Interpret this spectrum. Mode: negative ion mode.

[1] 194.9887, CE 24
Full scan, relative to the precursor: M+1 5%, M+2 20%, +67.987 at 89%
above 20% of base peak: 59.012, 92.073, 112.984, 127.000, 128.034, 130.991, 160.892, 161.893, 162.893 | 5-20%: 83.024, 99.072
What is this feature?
Reads as inorganic or metal-containing ion. This scan alone may not settle the call. RT 15.2 min.

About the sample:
Organism or sample type: Homo sapiens
Acquired on: Thermo Q Exactive Orbitrap
Sample: strain: mobilized peripheral blood CD34+ cells; material: cultured cells; group: mPB-CD34+; chromatography: Reversed phase; ACQUITY UPLC HSS T3 (150 x 2.1mm,1.8um)
Dataset: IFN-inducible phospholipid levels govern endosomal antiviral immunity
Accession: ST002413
